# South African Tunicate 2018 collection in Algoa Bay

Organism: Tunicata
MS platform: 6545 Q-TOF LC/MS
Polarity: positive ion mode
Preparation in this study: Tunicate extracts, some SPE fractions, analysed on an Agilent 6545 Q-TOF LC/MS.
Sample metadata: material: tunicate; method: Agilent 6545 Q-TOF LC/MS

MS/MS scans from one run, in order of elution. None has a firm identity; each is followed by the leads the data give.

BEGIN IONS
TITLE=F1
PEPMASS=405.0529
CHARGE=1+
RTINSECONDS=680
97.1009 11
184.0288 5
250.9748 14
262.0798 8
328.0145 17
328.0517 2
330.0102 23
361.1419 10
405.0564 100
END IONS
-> Candidate ion formulas, none certain: C21H15FKO5+ (87% of fragment height). Low-mass fragments fit 97.1009 C7H13+.

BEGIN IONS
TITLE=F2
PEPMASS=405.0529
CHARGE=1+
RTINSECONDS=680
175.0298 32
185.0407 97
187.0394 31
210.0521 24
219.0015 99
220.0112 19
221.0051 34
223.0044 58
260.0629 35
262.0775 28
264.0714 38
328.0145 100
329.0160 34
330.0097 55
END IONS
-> C24H18ClS2+; most likely C24H18ClS2 as [M]+. No structure assigned.

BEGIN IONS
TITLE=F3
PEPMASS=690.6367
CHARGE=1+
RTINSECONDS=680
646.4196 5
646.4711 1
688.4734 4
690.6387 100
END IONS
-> Ion formula probably C42H85NNaO4+. Another ion of the same compound would help confirm this.

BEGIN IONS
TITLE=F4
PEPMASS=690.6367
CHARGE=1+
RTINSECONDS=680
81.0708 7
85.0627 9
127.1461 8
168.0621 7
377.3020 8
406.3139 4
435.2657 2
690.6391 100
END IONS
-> Ion formula probably C42H85NNaO4+. Another ion of the same compound would help confirm this.

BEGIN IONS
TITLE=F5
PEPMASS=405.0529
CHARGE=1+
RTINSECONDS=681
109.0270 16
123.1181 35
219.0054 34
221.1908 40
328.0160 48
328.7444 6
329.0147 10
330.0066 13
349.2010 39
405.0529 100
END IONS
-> Ion formula probably C24H18ClS2+. A better scan would help confirm this.

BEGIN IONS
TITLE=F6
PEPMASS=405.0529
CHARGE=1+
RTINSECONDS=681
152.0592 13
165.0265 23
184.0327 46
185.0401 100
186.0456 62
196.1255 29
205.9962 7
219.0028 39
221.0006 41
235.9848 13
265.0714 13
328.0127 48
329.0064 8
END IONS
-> Ion formula probably C24H18ClS2+. A better scan would help confirm this.

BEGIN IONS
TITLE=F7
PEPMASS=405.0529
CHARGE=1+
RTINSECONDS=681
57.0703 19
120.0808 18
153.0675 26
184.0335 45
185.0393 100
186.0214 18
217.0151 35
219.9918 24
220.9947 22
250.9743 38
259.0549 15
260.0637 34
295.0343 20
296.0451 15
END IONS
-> Low-mass fragments fit 120.0808 C8H10N+, 57.0703 C4H9+.

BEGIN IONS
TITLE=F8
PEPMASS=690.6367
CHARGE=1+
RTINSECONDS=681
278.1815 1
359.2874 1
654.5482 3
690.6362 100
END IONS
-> The ion is C42H85NNaO4+. Another ion of the same compound would help confirm this.

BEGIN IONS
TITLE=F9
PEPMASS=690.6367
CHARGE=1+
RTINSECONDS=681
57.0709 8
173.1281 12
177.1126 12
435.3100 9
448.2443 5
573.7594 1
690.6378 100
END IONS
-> The ion is C42H85NNaO4+. Another ion of the same compound would help confirm this.

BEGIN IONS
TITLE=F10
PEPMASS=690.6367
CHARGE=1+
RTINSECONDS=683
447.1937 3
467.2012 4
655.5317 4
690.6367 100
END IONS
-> The ion is C42H85NNaO4+. Another ion of the same compound would help confirm this.

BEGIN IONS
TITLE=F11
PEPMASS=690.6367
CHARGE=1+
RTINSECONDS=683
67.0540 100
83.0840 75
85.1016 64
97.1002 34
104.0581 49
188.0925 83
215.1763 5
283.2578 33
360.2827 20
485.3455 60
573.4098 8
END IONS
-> Ion formula probably C42H85NNaO4+. Another ion of the same compound would help confirm this.

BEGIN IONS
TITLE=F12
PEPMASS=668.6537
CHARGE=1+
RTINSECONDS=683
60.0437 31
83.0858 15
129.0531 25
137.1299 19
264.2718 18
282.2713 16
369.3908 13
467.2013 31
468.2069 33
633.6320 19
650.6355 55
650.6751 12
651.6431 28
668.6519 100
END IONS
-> The ion is C42H86NO4+.

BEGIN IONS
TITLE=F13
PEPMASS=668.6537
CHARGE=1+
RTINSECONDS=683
60.0442 100 C2H6NO+
69.0694 13 C5H9+
71.0847 48 C5H11+
95.0858 21 C7H11+
107.0828 14
111.1147 18
119.0842 32
264.2673 12 C18H34N+
265.2536 13 C18H33O+
266.2735 14
282.2798 29 C18H36NO+
283.2796 15
300.2869 24
625.3953 12
END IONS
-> C42H86NO4+; most likely C42H85NO4 as [M+H]+. No structure assigned. Estimated probability 0.82.

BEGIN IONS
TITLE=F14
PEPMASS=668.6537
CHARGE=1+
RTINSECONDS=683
55.0546 24 C4H7+
57.0527 10
57.0709 43
60.0439 100 C2H6NO+
61.0477 14
81.0681 8
82.0637 18
83.0861 24 C6H11+
85.1004 7 C6H13+
95.0846 27 C7H11+
107.0848 12 C8H11+
129.0893 18
163.0592 13
264.2707 15
END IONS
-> Ion formula probably C42H86NO4+. Estimated probability 0.63.

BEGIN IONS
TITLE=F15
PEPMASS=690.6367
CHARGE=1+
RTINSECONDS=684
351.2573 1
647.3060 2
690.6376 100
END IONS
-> The ion is C42H85NNaO4+. Another ion of the same compound would help confirm this.

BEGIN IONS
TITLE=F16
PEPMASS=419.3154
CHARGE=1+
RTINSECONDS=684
57.0702 100 C4H9+
71.0841 14
95.0491 12 C6H7O+
121.0271 30
142.1228 10
149.0223 68 C8H5O3+
159.1183 13
END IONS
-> C26H43O4+; most likely C26H42O4 as [M+H]+. No structure assigned. Estimated probability 0.95.
Candidates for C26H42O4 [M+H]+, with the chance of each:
Diisononyl phthalate, CC(C)CCCCCCOC(=O)c1ccccc1C(=O)OCCCCCCC(C)C: 0.25
Bis(3,5,5-trimethylhexyl) phthalate, CC(CCOC(=O)c1ccccc1C(=O)OCCC(C)CC(C)(C)C)CC(C)(C)C: 0.09
CC(C)CCCCCCCCOC(=O)c1ccccc1C(=O)OCCCCC(C)C: 0.09
CC(C)CCCCCCCOC(=O)c1ccccc1C(=O)OCCCCCC(C)C: 0.07
Octyl decyl phthalate, CCCCCCCCCCOC(=O)c1ccccc1C(=O)OCCCCCCCC: 0.05
none of these: 0.45

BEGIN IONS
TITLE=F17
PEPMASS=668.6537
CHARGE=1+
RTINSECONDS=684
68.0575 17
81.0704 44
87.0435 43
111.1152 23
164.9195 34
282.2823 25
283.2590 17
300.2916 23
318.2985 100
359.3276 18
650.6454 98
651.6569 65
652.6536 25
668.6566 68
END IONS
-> Probably Cer 42:0;O3, C42H85NO4, as [M+H]+.

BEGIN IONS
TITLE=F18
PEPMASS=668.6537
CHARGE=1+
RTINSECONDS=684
56.0497 15 C3H6N+
58.0284 20 C2H4NO+
60.0440 100 C2H6NO+
74.0587 24
89.0599 20
97.1019 22 C7H13+
264.2680 35 C18H34N+
265.2507 15
282.2819 15
300.2882 17 C18H38NO2+
301.2943 16
325.1385 19
339.2163 15
616.6277 16
END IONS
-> Probably Cer 42:0;O3, C42H85NO4, as [M+H]+. Estimated probability 0.74.

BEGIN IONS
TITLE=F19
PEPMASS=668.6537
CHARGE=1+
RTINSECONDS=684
55.0533 57 C4H7+
56.0493 12 C3H6N+
57.0698 31 C4H9+
60.0442 100 C2H6NO+
67.0552 15 C5H7+
70.0724 24
71.0858 40 C5H11+
81.0705 10 C6H9+
82.0634 7
95.0847 21 C7H11+
117.0680 10
264.2702 8
265.2715 24
282.2767 13
END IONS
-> Tentatively the lipid Cer 42:0;O3 (C42H85NO4, [M+H]+). Estimated probability 0.57.

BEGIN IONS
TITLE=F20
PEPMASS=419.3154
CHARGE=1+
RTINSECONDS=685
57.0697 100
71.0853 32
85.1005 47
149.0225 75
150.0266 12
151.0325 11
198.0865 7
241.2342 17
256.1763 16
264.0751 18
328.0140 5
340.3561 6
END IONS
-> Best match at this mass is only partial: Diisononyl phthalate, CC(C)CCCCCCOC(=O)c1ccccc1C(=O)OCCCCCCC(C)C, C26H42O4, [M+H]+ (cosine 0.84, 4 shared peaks). Candidate ion formulas, none certain: C26H43O4+ (55% of fragment height). If right, neutral C26H42O4, [M+H]+. Under C26H43O4+: peaks explained: 149.0225 C8H5O3+, 85.1005 C6H13+, 71.0853 C5H11+, 57.0697 C4H9+.

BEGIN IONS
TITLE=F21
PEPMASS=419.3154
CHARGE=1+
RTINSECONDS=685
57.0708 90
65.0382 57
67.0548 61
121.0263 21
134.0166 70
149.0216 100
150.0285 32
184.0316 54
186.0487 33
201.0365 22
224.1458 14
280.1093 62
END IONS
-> C26H43O4+; most likely C26H42O4 as [M+H]+. No structure assigned. Some main peaks are unassigned, so the spectrum may be mixed.

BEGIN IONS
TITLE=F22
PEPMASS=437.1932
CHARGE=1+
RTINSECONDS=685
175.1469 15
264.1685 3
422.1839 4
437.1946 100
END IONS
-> The ion is C24H30NaO6+. A better scan would help confirm this.

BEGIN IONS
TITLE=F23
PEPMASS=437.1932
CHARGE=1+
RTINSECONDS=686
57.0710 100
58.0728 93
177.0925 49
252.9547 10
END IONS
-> The ion is C24H30NaO6+. A better scan would help confirm this.

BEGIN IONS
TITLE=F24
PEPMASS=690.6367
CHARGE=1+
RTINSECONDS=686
260.1737 1
324.2859 1 C18H39NNaO2+
656.6298 1
690.6371 100 precursor
END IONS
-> Tentatively the lipid Cer 42:0;O3 (C42H85NO4, [M+Na]+). Another ion of the same compound would help confirm this. Estimated probability 0.69.

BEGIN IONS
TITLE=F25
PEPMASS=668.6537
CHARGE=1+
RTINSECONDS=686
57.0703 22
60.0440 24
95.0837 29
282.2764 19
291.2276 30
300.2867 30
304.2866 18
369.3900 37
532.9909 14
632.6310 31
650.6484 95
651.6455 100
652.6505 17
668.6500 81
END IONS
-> Losses from the precursor: 2 H2O to 632.6310. Low-mass fragments fit 60.0440 C2H6NO+, 57.0703 C4H9+.

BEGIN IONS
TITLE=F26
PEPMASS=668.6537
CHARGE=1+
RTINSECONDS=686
57.0687 18
60.0442 100 C2H6NO+
69.0700 20 C5H9+
70.0640 14
72.0879 17
79.0530 15
110.1022 12
264.2679 37 C18H34N+
282.2815 43
283.2821 17
296.2929 12 C19H38NO+
300.2913 31
301.2874 20 C22H37+
384.3106 13
END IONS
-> C42H86NO4+; most likely C42H85NO4 as [M+H]+. No structure assigned. Estimated probability 0.87.

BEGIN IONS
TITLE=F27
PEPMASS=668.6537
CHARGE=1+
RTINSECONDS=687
56.0491 39 C3H6N+
57.0699 76 C4H9+
60.0447 100 C2H6NO+
67.0542 24 C5H7+
69.0698 34 C5H9+
71.0853 19 C5H11+
74.0590 25 C3H8NO+
77.0374 26
82.0645 26 C5H8N+
119.0844 29
210.2212 17 C14H28N+
241.2754 19
264.2666 38
282.2784 18 C18H36NO+
END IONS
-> Tentatively the lipid Cer 42:0;O3 (C42H85NO4, [M+H]+). Estimated probability 0.57.

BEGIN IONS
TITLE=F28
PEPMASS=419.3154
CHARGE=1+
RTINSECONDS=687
57.0703 100 C4H9+
58.0729 8
71.0850 81 C5H11+
72.0868 16
85.1002 23 C6H13+
149.0221 75
150.0265 8
167.0315 7
208.2033 6
376.2610 7
END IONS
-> C26H43O4+; most likely C26H42O4 as [M+H]+. No structure assigned. A better scan would help confirm this. Estimated probability 0.93.
Candidates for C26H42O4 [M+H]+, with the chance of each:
CC(C)CCCCCCCOC(=O)c1ccccc1C(=O)OCCCCCC(C)C: 0.10
Bis(3,5,5-trimethylhexyl) phthalate, CC(CCOC(=O)c1ccccc1C(=O)OCCC(C)CC(C)(C)C)CC(C)(C)C: 0.09
Octyl decyl phthalate, CCCCCCCCCCOC(=O)c1ccccc1C(=O)OCCCCCCCC: 0.06
bis(2,4-dimethylheptyl) benzene-1,2-dicarboxylate, CCCC(C)CC(C)COC(=O)c1ccccc1C(=O)OCC(C)CC(C)CCC: 0.05
none of these: 0.70

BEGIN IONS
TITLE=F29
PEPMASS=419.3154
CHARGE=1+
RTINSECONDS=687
57.0697 23 C4H9+
71.0832 6
83.0851 5 C6H11+
85.1020 16 C6H13+
93.0337 15 C6H5O+
149.0234 100 C8H5O3+
150.0286 13
186.0481 17
233.0088 9
260.0596 7
289.1205 10
END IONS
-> C26H43O4+; most likely C26H42O4 as [M+H]+. No structure assigned. Class: Benzene and substituted derivatives. Estimated probability 0.78.
Candidates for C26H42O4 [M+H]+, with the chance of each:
Octyl decyl phthalate, CCCCCCCCCCOC(=O)c1ccccc1C(=O)OCCCCCCCC: 0.16
Diisononyl phthalate, CC(C)CCCCCCOC(=O)c1ccccc1C(=O)OCCCCCCC(C)C: 0.13
Dinonyl phthalate, CCCCCCCCCOC(=O)c1ccccc1C(=O)OCCCCCCCCC: 0.08
2-octadecoxycarbonylbenzoic acid, CCCCCCCCCCCCCCCCCCOC(=O)c1ccccc1C(=O)O: 0.04
none of these: 0.59
